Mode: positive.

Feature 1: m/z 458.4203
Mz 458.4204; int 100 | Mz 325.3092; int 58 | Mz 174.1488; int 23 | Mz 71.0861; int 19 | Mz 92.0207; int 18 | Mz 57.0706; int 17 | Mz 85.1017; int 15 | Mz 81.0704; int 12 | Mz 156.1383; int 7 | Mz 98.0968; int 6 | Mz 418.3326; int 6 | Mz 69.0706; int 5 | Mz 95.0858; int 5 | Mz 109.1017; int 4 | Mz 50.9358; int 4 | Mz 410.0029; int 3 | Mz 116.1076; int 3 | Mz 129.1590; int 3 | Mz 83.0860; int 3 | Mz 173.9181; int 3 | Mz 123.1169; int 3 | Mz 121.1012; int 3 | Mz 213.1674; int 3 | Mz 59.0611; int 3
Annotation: Peaks explained: 174.1488 C9H20NO2+, 71.0861 C5H11+, 57.0706 C4H9+. Best ion formula, uncertain: C27H56NO4+. It comes off at 458 s.

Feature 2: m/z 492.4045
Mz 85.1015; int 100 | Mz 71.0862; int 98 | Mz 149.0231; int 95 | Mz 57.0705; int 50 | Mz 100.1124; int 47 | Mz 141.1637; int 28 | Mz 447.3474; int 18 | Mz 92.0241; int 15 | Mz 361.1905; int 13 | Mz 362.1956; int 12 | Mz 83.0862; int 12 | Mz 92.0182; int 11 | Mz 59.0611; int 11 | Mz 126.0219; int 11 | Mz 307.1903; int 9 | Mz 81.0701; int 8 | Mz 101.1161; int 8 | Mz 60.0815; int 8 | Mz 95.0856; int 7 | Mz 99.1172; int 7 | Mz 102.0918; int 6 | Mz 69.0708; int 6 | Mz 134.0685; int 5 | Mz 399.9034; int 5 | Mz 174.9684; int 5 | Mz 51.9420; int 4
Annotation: Neutral losses: C2H7N to 447.3474. Fragment formulas: 149.0231 C8H5O3+, 85.1015 C6H13+, 71.0862 C5H11+, 57.0705 C4H9+. Best ion formula, uncertain: C30H54NO4+. Class: Benzene and substituted derivatives. It comes off at 458 s.

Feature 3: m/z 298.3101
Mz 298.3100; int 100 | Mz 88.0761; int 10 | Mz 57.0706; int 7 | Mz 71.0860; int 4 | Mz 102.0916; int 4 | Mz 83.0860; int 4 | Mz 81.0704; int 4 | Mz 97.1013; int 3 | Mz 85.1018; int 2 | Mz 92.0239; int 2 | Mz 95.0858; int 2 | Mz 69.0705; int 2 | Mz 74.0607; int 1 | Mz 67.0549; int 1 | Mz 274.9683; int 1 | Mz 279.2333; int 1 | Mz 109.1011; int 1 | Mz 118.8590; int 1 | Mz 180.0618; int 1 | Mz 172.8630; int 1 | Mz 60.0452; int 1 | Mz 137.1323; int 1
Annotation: Peaks explained: 102.0916 C5H12NO+, 88.0761 C4H10NO+, 71.0860 C5H11+, 57.0706 C4H9+. Tentatively nonadecanamide, CCCCCCCCCCCCCCCCCCC(N)=O or a related isomer (C19H39NO, [M+H]+). Class: Fatty Acyls. It comes off at 460 s.
Possible structures for C19H39NO [M+H]+ (probability): nonadecanamide, CCCCCCCCCCCCCCCCCCC(N)=O 0.54 | none of these 0.46

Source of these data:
Species: Homo sapiens
Acquired on: Q-Exactive MS
Study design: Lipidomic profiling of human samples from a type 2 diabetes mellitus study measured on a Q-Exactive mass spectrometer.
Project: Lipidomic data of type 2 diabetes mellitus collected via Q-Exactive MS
Keywords: metabolomics
